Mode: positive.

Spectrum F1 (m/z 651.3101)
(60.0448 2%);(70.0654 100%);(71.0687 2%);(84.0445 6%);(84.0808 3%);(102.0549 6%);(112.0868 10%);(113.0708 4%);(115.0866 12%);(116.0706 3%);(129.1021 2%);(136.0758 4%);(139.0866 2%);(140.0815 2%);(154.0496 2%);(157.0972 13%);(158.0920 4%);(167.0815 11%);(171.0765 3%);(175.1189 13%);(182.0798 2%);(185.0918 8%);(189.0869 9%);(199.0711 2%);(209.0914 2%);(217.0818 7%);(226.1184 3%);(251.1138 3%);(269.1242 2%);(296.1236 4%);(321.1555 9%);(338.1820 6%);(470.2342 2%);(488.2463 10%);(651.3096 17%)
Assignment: By mass alone: 167.0815 C8H11N2O2+, 157.0972 C7H13N2O2+, 115.0866 C5H11N2O+, 112.0868 C5H10N3+, 102.0549 C4H8NO2+, 84.0445 C4H6NO+, 70.0654 C4H8N+. Commonly read as 70.0654 (proline immonium), though other structures fit. Elutes at 3.3 min.

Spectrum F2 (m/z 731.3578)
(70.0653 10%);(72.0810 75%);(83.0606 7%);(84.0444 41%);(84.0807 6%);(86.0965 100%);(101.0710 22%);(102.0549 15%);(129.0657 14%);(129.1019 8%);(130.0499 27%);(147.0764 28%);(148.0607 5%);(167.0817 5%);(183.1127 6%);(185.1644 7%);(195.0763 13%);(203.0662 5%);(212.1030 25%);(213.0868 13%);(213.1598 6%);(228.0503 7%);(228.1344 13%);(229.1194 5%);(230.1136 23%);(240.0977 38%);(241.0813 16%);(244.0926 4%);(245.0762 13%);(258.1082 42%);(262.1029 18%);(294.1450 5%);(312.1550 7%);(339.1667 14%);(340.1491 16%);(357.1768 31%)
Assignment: By mass alone: 167.0817 C8H11N2O2+, 147.0764 C5H11N2O3+, 130.0499 C5H8NO3+, 129.1019 C6H13N2O+, 129.0657 C5H9N2O2+, 102.0549 C4H8NO2+, 101.0710 C4H9N2O+, 86.0965 C5H12N+, 84.0807 C5H10N+, 84.0444 C4H6NO+, 83.0606 C4H7N2+, 72.0810 C4H10N+, 70.0653 C4H8N+. Commonly read as 86.0965 (leucine or isoleucine immonium), 84.0444 (glutamate or glutamine fragment), though other structures fit. Elutes at 3.3 min.

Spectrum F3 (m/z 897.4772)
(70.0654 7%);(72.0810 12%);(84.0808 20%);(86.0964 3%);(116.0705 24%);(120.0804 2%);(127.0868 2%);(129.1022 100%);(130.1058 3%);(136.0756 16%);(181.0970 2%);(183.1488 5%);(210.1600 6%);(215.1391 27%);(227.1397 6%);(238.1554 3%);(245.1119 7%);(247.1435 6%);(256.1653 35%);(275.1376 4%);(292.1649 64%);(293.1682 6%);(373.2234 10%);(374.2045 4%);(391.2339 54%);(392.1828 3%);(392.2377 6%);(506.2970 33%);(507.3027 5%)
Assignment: By mass alone: 136.0756 C8H10NO+, 129.1022 C6H13N2O+, 116.0705 C5H10NO2+, 84.0808 C5H10N+, 72.0810 C4H10N+, 70.0654 C4H8N+. Commonly read as 136.0756 (tyrosine immonium), 84.0808 (lysine or pipecolate immonium), though other structures fit. Elutes at 3.4 min.

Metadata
Source given for the study: food fermentation metagenome
MS platform: Q Exactive
Preparation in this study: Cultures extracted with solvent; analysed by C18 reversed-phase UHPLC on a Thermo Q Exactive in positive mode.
Method: C18 RP-UHPLC positive, Q Exactive
Data set: cheese cultures - Jan 2018
